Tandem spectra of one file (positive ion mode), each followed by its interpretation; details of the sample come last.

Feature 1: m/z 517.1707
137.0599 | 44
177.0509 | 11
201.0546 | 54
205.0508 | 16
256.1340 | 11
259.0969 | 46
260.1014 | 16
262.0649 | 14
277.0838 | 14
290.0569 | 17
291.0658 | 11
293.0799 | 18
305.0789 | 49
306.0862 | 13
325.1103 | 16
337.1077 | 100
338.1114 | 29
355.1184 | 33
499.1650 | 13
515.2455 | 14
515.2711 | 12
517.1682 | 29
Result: Tentative composition C26H29O11+. A better scan would help confirm this. (p = 0.82). Elutes at 218 s.
Peaks:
- m/z 137.0599 C8H9O2+
- m/z 201.0546 C12H9O3+
- m/z 259.0969 C15H15O4+
- m/z 290.0569 C18H10O4+•
- m/z 291.0658 C18H11O4+
- m/z 293.0799 C18H13O4+
- m/z 337.1077 C20H17O5+
- m/z 355.1184 C20H19O6+
- m/z 517.1682 precursor

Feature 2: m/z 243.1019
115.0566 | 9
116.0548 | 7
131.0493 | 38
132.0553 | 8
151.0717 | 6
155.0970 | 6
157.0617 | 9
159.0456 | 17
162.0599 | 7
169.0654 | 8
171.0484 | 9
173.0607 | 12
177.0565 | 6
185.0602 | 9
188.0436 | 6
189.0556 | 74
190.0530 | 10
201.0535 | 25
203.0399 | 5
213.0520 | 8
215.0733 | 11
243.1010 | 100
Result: The ion is C15H15O3+. A better scan would help confirm this. Elutes at 217 s.

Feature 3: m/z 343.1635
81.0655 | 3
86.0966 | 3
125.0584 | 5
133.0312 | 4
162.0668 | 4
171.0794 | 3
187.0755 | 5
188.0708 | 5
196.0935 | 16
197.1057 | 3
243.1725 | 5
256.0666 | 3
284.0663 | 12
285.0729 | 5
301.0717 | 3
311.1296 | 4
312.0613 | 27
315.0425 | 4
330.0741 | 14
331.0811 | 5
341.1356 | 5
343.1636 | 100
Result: Tentative composition C17H24N2NaO4+. A better scan would help confirm this. Elutes at 205 s.

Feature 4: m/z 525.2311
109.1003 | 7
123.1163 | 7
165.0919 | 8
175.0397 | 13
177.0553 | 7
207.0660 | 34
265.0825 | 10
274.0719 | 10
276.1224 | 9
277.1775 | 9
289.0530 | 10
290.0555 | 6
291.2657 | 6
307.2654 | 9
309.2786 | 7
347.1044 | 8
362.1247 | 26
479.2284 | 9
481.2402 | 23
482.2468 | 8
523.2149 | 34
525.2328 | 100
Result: Tentative composition C24H38NaO11+. A better scan would help confirm this. Elutes at 204 s.

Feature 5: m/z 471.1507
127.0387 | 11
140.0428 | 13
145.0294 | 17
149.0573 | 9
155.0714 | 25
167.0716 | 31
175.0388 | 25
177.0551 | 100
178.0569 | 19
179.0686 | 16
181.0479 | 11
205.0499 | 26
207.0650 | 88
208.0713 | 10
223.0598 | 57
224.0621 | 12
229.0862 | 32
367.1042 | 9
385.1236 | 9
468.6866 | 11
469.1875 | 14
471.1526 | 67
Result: Small ions: 127.0387 C6H7O3+. Elutes at 194 s.

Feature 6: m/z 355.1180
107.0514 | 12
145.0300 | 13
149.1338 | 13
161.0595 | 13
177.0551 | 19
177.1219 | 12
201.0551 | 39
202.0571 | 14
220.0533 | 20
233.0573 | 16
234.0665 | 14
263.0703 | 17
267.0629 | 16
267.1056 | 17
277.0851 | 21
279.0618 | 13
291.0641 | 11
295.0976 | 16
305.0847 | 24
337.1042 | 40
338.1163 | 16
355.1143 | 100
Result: Mass differences fit C2H4O2 to 295.0976. Elutes at 205 s.

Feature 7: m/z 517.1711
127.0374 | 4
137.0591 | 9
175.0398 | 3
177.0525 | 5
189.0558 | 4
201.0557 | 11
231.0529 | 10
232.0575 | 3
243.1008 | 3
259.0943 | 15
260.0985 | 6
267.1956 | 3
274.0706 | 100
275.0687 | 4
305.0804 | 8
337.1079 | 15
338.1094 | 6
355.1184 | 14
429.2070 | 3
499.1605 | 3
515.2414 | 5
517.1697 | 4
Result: The ion is C26H29O11+. A better scan would help confirm this. Elutes at 221 s.

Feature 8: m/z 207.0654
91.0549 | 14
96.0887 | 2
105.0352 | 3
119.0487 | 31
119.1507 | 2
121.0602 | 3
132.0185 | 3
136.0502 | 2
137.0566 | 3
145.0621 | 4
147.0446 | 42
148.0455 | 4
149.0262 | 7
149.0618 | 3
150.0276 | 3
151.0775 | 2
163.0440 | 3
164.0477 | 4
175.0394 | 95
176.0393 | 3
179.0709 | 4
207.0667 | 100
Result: Mass differences fit CH4O to 175.0394, C2H4O2 to 147.0446. Small ions: 119.0487 C8H7O+. Elutes at 196 s.

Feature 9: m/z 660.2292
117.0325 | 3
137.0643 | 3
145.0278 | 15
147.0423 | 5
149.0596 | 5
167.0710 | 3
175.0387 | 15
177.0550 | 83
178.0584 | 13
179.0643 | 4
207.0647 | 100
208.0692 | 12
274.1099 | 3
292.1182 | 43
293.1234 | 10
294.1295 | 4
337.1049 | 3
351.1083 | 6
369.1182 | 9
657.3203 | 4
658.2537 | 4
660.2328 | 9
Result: Ion C32H38NO14+, likely [M+H]+ of C32H37NO14; structure open. (p = 0.75). Elutes at 200 s.
Peaks:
- m/z 145.0278 C9H5O2+
- m/z 149.0596 C9H9O2+
- m/z 175.0387 C10H7O3+
- m/z 177.0550 C10H9O3+
- m/z 207.0647 C11H11O4+
- m/z 292.1182 C15H18NO5+
- m/z 351.1083 C17H19O8+
- m/z 369.1182 C17H21O9+
- m/z 660.2328 precursor

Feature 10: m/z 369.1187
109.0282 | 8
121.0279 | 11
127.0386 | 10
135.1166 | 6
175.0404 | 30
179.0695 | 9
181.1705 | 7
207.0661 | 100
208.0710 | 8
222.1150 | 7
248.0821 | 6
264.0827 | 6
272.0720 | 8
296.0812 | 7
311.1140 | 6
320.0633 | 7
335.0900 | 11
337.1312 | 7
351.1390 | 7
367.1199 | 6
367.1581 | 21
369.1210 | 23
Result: The ion is C17H21O9+. A better scan would help confirm this. Elutes at 218 s.

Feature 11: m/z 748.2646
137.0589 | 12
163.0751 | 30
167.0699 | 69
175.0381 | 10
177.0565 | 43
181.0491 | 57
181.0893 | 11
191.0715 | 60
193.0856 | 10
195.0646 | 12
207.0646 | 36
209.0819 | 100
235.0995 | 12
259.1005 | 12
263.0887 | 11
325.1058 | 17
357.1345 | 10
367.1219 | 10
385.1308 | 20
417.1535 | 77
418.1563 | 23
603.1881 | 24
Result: No confident match or formula. Elutes at 192 s.

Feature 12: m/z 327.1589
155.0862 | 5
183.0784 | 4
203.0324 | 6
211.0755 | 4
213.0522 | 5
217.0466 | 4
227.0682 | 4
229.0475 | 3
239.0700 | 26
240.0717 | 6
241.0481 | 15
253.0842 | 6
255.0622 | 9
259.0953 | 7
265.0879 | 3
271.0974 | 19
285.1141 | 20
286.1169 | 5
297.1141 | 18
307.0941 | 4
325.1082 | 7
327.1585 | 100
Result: The ion is C20H23O4+. A better scan would help confirm this. Elutes at 223 s.

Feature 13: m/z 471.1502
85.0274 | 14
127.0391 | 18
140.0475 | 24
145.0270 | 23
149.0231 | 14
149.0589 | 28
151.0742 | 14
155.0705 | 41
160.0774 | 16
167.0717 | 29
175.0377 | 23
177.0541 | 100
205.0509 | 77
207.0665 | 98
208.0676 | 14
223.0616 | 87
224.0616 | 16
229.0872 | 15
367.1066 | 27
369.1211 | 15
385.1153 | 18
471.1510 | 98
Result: Tentative composition C21H27O12+. A better scan would help confirm this. Elutes at 195 s.

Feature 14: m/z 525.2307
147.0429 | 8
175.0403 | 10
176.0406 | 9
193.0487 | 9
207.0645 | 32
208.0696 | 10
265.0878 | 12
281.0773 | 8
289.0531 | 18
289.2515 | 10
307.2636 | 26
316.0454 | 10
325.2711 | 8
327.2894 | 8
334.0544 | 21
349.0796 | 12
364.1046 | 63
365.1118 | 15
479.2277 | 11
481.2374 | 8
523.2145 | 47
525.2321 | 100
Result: Tentative composition C24H38NaO11+. A better scan would help confirm this. Elutes at 192 s.

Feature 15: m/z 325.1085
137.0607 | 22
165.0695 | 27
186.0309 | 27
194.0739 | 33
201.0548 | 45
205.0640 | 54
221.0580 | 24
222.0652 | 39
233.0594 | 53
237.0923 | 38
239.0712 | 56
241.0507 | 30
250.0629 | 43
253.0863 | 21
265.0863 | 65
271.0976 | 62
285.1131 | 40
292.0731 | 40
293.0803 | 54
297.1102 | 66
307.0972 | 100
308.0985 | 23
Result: The ion is C19H17O5+. A better scan would help confirm this. (p = 0.95). Elutes at 208 s.
Chance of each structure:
- COc1cc(-c2cc3cc(C=CC=O)cc(OC)c3o2)ccc1O as [M+H]+, p=0.06
- Decarboxylated 8,5'-diferulic acid, COc1cc(C=Cc2cc(C=CC(=O)O)cc(OC)c2O)ccc1O as [M+H-H2O]+, p=0.04
- none of these, p=0.90
Peaks:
- m/z 165.0695 C13H9+
- m/z 186.0309 C11H6O3+•
- m/z 201.0548 C12H9O3+
- m/z 205.0640 C15H9O+
- m/z 233.0594 C16H9O2+
- m/z 250.0629 C16H10O3+•
- m/z 253.0863 C16H13O3+
- m/z 265.0863 C17H13O3+
- m/z 292.0731 C18H12O4+•
- m/z 293.0803 C18H13O4+
- m/z 307.0972 C19H15O4+

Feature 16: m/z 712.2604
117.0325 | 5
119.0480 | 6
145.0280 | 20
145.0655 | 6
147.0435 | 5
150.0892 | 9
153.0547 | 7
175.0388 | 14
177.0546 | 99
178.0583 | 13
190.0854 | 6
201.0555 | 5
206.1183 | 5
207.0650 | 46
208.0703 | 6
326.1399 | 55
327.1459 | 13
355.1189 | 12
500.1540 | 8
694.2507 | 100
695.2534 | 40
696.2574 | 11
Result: Ion C36H42NO14+, likely [M+H]+ of C36H41NO14; structure open. (p = 0.90). Elutes at 197 s.
Peaks:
- m/z 117.0325 C8H5O+
- m/z 145.0280 C9H5O2+
- m/z 145.0655 C10H9O+
- m/z 147.0435 C9H7O2+
- m/z 153.0547 C8H9O3+
- m/z 175.0388 C10H7O3+
- m/z 177.0546 C10H9O3+
- m/z 190.0854 C11H12NO2+
- m/z 201.0555 C12H9O3+
- m/z 206.1183 C12H16NO2+
- m/z 207.0650 C11H11O4+
- m/z 355.1189 C23H17NO3+•
- m/z 500.1540 C25H26NO10+
- m/z 694.2507 C36H40NO13+

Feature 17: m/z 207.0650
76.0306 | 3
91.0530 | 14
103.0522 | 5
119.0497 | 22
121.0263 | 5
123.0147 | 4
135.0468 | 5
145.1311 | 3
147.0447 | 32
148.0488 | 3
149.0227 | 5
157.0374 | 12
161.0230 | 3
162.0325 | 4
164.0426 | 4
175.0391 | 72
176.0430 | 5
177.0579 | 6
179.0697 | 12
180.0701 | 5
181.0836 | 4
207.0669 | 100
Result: Mass differences fit CO to 179.0697, CH4O to 175.0391, C2H4O2 to 147.0447. Small ions: 149.0227 C8H5O3+. Elutes at 194 s.

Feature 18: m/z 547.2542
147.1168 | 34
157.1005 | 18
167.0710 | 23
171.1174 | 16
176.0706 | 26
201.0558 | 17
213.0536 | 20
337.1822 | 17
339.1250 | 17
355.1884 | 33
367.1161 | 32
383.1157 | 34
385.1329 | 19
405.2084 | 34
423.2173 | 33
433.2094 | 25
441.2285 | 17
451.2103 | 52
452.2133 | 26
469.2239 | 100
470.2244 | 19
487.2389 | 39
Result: The ion is C29H39O10+. A better scan would help confirm this. Elutes at 221 s.

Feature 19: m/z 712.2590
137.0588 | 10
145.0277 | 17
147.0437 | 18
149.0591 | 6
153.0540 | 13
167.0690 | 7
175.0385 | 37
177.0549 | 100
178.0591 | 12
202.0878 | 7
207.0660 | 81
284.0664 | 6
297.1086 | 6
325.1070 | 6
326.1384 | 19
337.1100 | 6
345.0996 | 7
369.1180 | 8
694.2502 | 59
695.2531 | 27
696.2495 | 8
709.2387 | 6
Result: Ion C36H42NO14+, likely [M+H]+ of C36H41NO14; structure open. (p = 0.87). Elutes at 204 s.
Peaks:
- m/z 137.0588 C8H9O2+
- m/z 145.0277 C9H5O2+
- m/z 147.0437 C9H7O2+
- m/z 149.0591 C9H9O2+
- m/z 153.0540 C8H9O3+
- m/z 175.0385 C10H7O3+
- m/z 177.0549 C10H9O3+
- m/z 207.0660 C11H11O4+
- m/z 325.1070 C19H17O5+
- m/z 326.1384 C19H20NO4+
- m/z 369.1180 C17H21O9+
- m/z 694.2502 C36H40NO13+

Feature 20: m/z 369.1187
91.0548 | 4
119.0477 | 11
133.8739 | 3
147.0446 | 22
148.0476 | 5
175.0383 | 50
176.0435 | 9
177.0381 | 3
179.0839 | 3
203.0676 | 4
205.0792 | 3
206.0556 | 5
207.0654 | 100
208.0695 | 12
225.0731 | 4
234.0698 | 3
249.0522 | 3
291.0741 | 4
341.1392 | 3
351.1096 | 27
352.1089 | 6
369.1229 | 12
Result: Ion C17H21O9+, likely [M+H-H2O]+ of C17H22O10; structure open. A better scan would help confirm this. (p = 0.81). Elutes at 196 s.
Peaks:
- m/z 147.0446 C9H7O2+
- m/z 175.0383 C10H7O3+
- m/z 207.0654 C11H11O4+

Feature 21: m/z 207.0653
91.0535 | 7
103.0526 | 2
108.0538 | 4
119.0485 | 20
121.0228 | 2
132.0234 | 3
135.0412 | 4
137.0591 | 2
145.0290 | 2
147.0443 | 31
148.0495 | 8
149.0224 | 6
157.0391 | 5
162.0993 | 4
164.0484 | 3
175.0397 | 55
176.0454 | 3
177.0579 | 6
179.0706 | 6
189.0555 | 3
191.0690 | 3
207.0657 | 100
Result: The ion is C11H11O4+. A better scan would help confirm this. (p = 0.98). Elutes at 195 s.
Peaks:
- m/z 91.0535 C7H7+
- m/z 119.0485 C8H7O+
- m/z 145.0290 C9H5O2+
- m/z 147.0443 C9H7O2+
- m/z 149.0224 C8H5O3+
- m/z 175.0397 C10H7O3+
- m/z 179.0706 C10H11O3+
- m/z 207.0657 precursor

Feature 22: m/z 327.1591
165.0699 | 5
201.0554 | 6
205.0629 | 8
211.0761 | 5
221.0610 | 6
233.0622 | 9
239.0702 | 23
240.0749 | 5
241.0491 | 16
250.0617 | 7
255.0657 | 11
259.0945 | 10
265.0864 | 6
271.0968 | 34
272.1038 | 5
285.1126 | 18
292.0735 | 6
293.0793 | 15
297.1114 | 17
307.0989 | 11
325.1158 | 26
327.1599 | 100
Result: Ion C20H23O4+, likely [M+H]+ of C20H22O4; structure open. (p = 0.74). Elutes at 207 s.
Chance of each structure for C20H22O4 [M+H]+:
- COc1cc(C=Cc2cc(O)c(CC=C(C)C)c(O)c2)ccc1O, p=0.14
- CC=CCc1c(C=Cc2ccc(O)c(OC)c2)cc(O)cc1OC, p=0.09
- COc1cc(C=Cc2cc(O)cc(O)c2CC=C(C)C)ccc1O, p=0.08
- COc1ccc(C=Cc2cc(O)c(CC=C(C)C)c(O)c2)cc1O, p=0.06
- none of these, p=0.63
Peaks:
- m/z 165.0699 C13H9+
- m/z 201.0554 C12H9O3+
- m/z 211.0761 C14H11O2+
- m/z 239.0702 C15H11O3+
- m/z 241.0491 C14H9O4+
- m/z 255.0657 C15H11O4+
- m/z 265.0864 C17H13O3+
- m/z 271.0968 C16H15O4+
- m/z 272.1038 C16H16O4+•
- m/z 285.1126 C17H17O4+
- m/z 297.1114 C18H17O4+
- m/z 327.1599 precursor

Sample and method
Species: Citrus sinensis
Acquired on: maXis 4G
Study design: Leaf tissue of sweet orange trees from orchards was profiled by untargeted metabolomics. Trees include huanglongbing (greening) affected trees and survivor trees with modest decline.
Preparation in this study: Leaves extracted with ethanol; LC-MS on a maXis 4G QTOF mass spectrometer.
Extract: ethanol
Method: maXis 4G LC-MS
Material: leaf
Project: UCR citrus survivor study orchard samples 2018
Tags: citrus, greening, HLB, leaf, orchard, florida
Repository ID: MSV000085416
